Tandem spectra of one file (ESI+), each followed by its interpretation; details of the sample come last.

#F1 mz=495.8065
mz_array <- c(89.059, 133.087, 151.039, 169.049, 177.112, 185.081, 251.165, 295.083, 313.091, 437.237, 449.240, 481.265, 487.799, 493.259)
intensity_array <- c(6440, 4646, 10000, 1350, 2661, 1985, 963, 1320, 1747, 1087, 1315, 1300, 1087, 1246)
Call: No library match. No confident formula. By mass alone: 89.059 C4H9O2+. It comes off at 189 s.

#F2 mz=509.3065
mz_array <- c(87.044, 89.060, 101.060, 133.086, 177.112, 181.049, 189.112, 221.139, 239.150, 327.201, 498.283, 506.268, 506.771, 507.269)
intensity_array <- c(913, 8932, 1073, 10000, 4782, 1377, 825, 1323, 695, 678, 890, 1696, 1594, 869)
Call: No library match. No confident formula. By mass alone: 133.086 C6H13O3+, 101.060 C5H9O2+, 89.060 C4H9O2+, 87.044 C4H7O2+. It comes off at 190 s.

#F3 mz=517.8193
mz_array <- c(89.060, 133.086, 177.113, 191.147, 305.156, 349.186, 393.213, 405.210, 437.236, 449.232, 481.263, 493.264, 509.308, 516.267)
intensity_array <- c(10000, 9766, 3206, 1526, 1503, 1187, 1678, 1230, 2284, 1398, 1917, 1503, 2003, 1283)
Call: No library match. No confident formula. By mass alone: 133.086 C6H13O3+, 89.060 C4H9O2+. It comes off at 191 s.

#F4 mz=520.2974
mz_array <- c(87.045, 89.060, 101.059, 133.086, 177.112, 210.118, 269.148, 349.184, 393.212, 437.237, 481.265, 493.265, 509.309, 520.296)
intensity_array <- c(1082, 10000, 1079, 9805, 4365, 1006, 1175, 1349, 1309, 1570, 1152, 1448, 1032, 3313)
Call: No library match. No confident formula. By mass alone: 133.086 C6H13O3+, 89.060 C4H9O2+. It comes off at 191 s.

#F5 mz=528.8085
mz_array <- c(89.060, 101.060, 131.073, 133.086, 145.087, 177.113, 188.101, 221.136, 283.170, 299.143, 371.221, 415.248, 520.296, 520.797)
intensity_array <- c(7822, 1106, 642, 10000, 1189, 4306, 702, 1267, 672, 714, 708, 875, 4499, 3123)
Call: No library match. No confident formula. By mass alone: 133.086 C6H13O3+, 101.060 C5H9O2+, 89.060 C4H9O2+. It comes off at 192 s.

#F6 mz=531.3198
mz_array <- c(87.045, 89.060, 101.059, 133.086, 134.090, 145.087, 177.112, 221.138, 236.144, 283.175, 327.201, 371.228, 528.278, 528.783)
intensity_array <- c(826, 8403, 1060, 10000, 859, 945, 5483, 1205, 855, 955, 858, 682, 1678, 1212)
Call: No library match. No confident formula. By mass alone: 133.086 C6H13O3+, 89.060 C4H9O2+. It comes off at 192 s.

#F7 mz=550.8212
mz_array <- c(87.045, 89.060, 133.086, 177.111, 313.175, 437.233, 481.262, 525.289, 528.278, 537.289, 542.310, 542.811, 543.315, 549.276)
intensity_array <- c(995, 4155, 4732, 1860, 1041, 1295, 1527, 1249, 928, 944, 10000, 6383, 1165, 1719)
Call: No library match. No confident formula. By mass alone: 133.086 C6H13O3+, 89.060 C4H9O2+. It comes off at 193 s.

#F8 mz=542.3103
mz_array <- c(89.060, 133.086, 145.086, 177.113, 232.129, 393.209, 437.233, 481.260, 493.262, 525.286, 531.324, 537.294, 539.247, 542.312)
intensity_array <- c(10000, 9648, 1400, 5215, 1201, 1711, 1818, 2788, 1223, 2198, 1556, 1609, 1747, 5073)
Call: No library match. No confident formula. By mass alone: 145.086 C7H13O3+, 133.086 C6H13O3+, 89.060 C4H9O2+. It comes off at 194 s.
